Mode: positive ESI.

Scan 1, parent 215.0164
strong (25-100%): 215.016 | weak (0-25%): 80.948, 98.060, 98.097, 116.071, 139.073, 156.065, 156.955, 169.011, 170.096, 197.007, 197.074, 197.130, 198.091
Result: C6H8NaO7+; most likely C6H8O7 as [M+Na]+. No structure assigned. Eluted at 0.6 min.

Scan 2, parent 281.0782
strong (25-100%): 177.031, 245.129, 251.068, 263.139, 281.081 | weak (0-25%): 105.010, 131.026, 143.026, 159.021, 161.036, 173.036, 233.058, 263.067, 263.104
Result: Likely calcium adduct ion: CaC8H19NO7+. Eluted at 0.7 min.

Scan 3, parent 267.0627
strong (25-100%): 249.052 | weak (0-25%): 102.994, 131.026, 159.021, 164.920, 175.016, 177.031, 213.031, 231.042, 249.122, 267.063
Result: Tentatively 3-[bis(2-carboxyethyl)phosphoryl]propanoic acid, O=C(O)CCP(=O)(CCC(=O)O)CCC(=O)O (C9H15O7P, [M+H]+). Eluted at 0.7 min.
Peaks: 159.021 = C6H8O3P+ | 177.031 = C6H10O4P+ (loss of C3H6O3) | 213.031 = C9H10O4P+ (loss of 3 H2O) | 231.042 = C9H12O5P+ (loss of 2 H2O) | 249.052 = C9H14O6P+ (loss of H2O) | 267.063 = C9H16O7P+ (precursor)
Possible structures for C9H15O7P [M+H]+ (probability): 54% 3-[bis(2-carboxyethyl)phosphoryl]propanoic acid, O=C(O)CCP(=O)(CCC(=O)O)CCC(=O)O | 46% not listed

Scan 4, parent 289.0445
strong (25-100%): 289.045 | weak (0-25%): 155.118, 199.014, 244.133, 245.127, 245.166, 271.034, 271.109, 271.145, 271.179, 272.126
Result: C9H15NaO7P+; most likely C9H15O7P as [M+Na]+. No structure assigned. Another ion of the same compound would help confirm this. Eluted at 0.7 min.
Peaks: 199.014 = C6H9NaO4P+ (loss of C3H6O3) | 271.034 = C9H13NaO6P+ (loss of H2O) | 289.045 = C9H15NaO7P+ (precursor)

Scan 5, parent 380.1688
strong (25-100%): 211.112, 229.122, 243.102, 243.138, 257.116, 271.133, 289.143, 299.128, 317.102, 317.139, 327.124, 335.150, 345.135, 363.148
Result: No annotation. Eluted at 4.5 min.

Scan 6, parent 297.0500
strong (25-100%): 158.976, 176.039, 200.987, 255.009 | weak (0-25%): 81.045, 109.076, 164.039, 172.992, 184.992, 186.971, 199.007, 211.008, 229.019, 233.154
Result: By mass alone: 109.076 C6H9N2+, 81.045 C4H5N2+. Eluted at 7.1 min.

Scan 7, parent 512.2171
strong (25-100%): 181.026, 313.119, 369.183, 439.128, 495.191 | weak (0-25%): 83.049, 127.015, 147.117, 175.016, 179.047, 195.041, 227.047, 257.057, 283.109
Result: Losses from the precursor: NH3 to 495.191. By mass alone: 83.049 C5H7O+. Formula candidates: C26H34F3NO4P+ 0.15; C27H34ClF3NO3+ 0.15. Eluted at 9.8 min.

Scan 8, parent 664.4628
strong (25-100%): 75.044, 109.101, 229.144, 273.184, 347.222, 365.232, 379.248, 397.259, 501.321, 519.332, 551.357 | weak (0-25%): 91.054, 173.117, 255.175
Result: Tentative composition C34H66NO11+. Eluted at 11.0 min.
Peaks: 75.044 = C3H7O2+ | 91.054 = C7H7+ | 109.101 = C8H13+ | 173.117 = C9H17O3+ | 229.144 = C12H21O4+ | 255.175 = C18H23O+ | 273.184 = C18H25O2+ | 347.222 = C21H31O4+ | 365.232 = C21H33O5+ | 551.357 = C31H51O8+

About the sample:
Source given for the study: environmental samples
Mass spectrometer: Q Exactive
Method: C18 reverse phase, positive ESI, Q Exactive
Latitude and longitude as deposited: 34.85 N, 121.54 W
Extract: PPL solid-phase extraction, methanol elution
Material: seawater dissolved organic matter
Project: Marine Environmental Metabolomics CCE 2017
